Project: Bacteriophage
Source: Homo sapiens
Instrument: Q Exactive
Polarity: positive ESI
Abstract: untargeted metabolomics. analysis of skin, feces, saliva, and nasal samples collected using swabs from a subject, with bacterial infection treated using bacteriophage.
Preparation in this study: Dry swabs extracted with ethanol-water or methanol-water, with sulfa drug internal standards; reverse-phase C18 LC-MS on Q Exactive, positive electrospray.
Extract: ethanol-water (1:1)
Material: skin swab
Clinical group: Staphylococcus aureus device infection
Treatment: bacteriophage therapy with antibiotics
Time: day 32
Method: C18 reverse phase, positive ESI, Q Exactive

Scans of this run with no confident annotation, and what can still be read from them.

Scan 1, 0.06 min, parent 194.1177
194.1178 100 C11H16NO2+ precursor
135.0442 52 C8H7O2+ (C3H9N lost)
58.0657 14 C3H8N+
107.0492 2 C7H7O+ (C4H9NO lost)
Result: Likely formula C11H16NO2 ([M]+, ion C11H16NO2+).
Structure candidates for C11H16NO2 [M]+, most likely first: (4-carboxyphenyl)methyl-trimethylazanium, C[N+](C)(C)Cc1ccc(C(=O)O)cc1 52%; (3-carboxyphenyl)methyl-trimethylazanium, C[N+](C)(C)Cc1cccc(C(=O)O)c1 6%; not listed 42%

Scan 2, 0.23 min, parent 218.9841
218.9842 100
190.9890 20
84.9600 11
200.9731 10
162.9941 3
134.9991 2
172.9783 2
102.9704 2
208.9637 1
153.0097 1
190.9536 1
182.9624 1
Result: Probably not a sample metabolite as such: calcium adduct ion, CaC8H5NO4+.

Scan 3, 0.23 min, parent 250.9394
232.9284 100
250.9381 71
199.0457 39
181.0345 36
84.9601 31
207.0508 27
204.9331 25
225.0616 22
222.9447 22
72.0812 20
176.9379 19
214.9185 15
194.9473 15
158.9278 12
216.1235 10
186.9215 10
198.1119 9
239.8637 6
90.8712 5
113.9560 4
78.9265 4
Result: Reads as inorganic or metal-containing ion.

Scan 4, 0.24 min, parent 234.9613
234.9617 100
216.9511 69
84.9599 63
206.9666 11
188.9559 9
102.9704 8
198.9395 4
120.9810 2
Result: Reads as inorganic or metal-containing ion.

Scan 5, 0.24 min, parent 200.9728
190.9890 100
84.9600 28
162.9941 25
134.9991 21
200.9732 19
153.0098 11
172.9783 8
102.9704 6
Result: Probably not a sample metabolite as such: calcium adduct ion, CaC8H3NO3+.

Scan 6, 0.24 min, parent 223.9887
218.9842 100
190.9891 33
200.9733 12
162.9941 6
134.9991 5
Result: Reads as metal adduct ion.

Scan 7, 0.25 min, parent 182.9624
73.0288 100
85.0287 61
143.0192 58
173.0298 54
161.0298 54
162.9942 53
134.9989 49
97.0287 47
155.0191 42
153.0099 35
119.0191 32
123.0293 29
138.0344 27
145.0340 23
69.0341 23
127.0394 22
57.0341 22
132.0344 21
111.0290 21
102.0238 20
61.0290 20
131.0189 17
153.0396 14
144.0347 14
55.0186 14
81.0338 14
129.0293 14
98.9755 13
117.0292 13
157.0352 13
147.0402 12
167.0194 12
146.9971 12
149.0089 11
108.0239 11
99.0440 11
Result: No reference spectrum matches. No confident formula.

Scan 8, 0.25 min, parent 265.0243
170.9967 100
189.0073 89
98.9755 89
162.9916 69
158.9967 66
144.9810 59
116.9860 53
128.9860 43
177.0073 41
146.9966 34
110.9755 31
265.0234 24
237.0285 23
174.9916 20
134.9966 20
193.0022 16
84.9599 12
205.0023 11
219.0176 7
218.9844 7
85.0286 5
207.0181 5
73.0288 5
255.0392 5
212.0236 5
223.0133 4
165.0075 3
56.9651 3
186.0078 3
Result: Probably not a sample metabolite as such: calcium adduct ion, CaC7H13O8+.
